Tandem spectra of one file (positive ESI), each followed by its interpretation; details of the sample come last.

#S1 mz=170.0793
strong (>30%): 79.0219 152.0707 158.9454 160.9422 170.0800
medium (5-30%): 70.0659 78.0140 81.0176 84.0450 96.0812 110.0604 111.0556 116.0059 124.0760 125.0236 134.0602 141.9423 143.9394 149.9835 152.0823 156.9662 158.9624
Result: Tentative composition C6H13NNaO3+. This ion alone may not settle the call. Much of the strong signal is not assigned to this ion. RT 1.4 min.

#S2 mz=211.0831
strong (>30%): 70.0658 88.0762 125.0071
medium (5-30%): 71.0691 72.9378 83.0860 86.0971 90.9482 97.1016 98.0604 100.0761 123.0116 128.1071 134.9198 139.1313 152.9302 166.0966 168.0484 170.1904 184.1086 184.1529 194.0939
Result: Tentative composition C7H16NO4S+. The selected precursor is its M+1 isotope peak. Confidence 0.59. RT 1.5 min.

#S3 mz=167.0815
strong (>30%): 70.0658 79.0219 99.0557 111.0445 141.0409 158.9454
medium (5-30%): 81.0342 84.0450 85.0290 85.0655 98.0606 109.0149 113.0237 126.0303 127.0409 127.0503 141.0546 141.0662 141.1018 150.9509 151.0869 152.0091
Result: Likely formula C8H10N2O2 ([M+H]+, ion C8H11N2O2+). RT 1.5 min.

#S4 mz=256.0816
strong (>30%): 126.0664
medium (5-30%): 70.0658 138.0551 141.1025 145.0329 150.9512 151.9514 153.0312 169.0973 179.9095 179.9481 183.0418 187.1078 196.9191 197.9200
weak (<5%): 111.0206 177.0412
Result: Composition C11H14NO6+; not identified further. A better scan would help confirm this. RT 1.6 min.

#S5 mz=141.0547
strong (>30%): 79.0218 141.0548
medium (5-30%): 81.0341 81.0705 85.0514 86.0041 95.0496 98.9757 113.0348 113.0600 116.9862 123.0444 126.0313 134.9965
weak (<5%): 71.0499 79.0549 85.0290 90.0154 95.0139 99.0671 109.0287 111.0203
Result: Likely formula C7H8O3 ([M+H]+, ion C7H9O3+). RT 1.6 min.

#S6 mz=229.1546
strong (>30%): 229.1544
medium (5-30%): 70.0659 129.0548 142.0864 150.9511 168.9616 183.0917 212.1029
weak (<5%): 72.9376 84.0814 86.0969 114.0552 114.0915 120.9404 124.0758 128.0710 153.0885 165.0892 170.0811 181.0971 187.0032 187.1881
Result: Likely formula C11H20N2O3 ([M+H]+, ion C11H21N2O3+). Confidence 0.81. RT 1.6 min.
Fragment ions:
229.1544 C11H21N2O3+ (precursor)
181.0971 C9H13N2O2+ (C2H8O lost)
170.0811 C8H12NO3+ (C3H9N lost)
142.0864 C7H12NO2+ (C4H9NO lost)
129.0548 C6H9O3+
128.0710 C6H10NO2+
124.0758 C7H10NO+
114.0915 C6H12NO+
114.0552 C5H8NO2+
86.0969 C5H12N+
84.0814 C5H10N+
70.0659 C4H8N+

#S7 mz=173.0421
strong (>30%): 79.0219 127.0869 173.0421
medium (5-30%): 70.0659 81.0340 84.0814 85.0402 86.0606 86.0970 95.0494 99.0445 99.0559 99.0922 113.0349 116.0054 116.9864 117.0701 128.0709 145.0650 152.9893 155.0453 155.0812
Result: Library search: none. Formula: undetermined. By mass alone: 113.0349 C4H5N2O2+, 99.0559 C4H7N2O+. RT 1.6 min.

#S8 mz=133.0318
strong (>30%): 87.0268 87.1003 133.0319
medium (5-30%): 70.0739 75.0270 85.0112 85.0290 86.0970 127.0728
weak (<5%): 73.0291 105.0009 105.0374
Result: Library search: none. Formula: undetermined. Losses from the precursor: CH2O2 to 87.0268, CH4S to 85.0290. By mass alone: 85.0290 C4H5O2+. RT 1.6 min.

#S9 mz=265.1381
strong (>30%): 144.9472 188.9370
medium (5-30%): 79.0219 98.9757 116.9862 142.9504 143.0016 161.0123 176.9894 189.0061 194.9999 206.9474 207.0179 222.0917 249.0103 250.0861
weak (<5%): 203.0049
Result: Tentative composition C7H13N12+. A better scan would help confirm this. Much of the strong signal is not assigned to this ion. RT 1.6 min.

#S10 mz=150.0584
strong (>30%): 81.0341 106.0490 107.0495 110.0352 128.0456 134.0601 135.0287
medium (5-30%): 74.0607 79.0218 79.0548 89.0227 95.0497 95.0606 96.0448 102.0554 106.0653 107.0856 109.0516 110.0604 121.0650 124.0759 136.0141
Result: Tentative composition C5H12NO2S+. Much of the strong signal is not assigned to this ion. RT 1.7 min.

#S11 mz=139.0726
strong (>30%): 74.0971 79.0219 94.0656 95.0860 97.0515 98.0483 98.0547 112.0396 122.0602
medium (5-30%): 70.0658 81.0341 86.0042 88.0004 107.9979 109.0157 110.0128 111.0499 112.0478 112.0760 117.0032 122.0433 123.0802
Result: Tentative composition C4H7N6+. This spectrum alone may not be enough to confirm it. Much of the strong signal is not assigned to this ion. RT 1.7 min.

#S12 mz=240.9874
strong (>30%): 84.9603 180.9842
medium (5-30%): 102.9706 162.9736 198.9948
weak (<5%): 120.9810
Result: Likely inorganic or metal-containing ion. A better scan would help confirm this. Confidence 0.78. RT 1.7 min.

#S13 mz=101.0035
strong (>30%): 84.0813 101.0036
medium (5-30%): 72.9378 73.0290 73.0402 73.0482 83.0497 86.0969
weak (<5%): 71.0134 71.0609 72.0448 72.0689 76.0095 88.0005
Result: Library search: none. Formula: undetermined. RT 1.7 min.

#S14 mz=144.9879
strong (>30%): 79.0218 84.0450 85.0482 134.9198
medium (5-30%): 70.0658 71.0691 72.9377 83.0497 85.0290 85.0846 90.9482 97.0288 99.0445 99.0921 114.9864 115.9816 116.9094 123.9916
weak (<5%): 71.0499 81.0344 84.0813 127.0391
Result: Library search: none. Formula: undetermined. RT 1.7 min.

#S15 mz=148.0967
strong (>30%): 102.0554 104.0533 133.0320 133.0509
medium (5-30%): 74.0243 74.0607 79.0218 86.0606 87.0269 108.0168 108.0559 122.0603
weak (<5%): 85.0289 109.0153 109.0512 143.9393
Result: Composition C6H14NO3+; not identified further. Much of the strong signal is not assigned to this ion. RT 1.7 min.

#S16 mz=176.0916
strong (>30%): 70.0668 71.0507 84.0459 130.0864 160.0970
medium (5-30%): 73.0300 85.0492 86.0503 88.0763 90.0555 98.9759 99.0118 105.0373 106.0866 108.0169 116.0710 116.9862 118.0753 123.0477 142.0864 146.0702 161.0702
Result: Composition C7H14NO4+; not identified further. A better scan would help confirm this. RT 1.7 min.

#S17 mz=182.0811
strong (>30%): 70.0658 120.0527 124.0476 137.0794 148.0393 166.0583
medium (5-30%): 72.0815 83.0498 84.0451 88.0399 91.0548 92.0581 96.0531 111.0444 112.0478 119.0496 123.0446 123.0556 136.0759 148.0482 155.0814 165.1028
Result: Composition C9H12NO3+; not identified further. Much of the strong signal is not assigned to this ion. RT 1.8 min.

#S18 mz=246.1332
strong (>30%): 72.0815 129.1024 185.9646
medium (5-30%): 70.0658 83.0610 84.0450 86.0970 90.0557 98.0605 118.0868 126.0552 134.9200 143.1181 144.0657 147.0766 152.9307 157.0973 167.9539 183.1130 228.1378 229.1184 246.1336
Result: Tentative composition C11H20NO5+. This ion alone may not settle the call. Confidence 0.65. RT 1.8 min.
Fragment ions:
246.1336 C11H20NO5+ (precursor)
144.0657 C6H10NO3+
126.0552 C6H8NO2+
118.0868 C5H12NO2+
98.0605 C5H8NO+
90.0557 C3H8NO2+
86.0970 C5H12N+
84.0450 C4H6NO+
72.0815 C4H10N+
70.0658 C4H8N+

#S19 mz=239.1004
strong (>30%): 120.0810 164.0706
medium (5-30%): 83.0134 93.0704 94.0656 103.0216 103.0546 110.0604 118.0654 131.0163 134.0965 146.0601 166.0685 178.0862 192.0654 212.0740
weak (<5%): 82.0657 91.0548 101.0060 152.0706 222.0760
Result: Tentative composition C9H16N2NaO4+. This ion alone may not settle the call. Confidence 0.79. RT 1.8 min.
Fragment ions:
164.0706 C9H10NO2+ (H6NNaO2 lost)
152.0706 C8H10NO2+ (CH6NNaO2 lost)
146.0601 C9H8NO+ (H8NNaO3 lost)
120.0810 C8H10N+
118.0654 C8H8N+
110.0604 C6H8NO+
103.0546 C8H7+
94.0656 C6H8N+
93.0704 C7H9+
91.0548 C7H7+
83.0134 C4H3O2+
82.0657 C5H8N+

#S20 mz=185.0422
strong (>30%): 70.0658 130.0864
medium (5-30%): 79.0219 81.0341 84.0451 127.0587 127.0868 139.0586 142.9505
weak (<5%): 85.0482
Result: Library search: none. Formula: undetermined. RT 1.8 min.

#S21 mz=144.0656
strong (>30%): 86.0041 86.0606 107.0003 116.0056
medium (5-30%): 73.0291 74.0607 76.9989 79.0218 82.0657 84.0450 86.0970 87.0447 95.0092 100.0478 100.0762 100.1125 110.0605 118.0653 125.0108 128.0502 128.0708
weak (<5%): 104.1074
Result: Composition C6H10NO3+; not identified further. Much of the strong signal is not assigned to this ion. RT 1.8 min.

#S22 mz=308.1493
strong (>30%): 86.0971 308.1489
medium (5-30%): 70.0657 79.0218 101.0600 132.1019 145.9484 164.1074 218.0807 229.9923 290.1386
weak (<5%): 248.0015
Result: Likely formula C16H21NO5 ([M+H]+, ion C16H22NO5+). Likely class: Carboxylic acids and derivatives. Confidence 0.85. RT 1.8 min.
Fragment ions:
308.1489 C16H22NO5+ (precursor)
290.1386 C16H20NO4+ (H2O lost)
164.1074 C10H14NO+
132.1019 C6H14NO2+
101.0600 C5H9O2+
86.0971 C5H12N+
70.0657 C4H8N+

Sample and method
Organism listed for the study: Streptomyces
Mass spectrometer: Q Exactive
Sample: genotype: wild type; extract: methanol
Title: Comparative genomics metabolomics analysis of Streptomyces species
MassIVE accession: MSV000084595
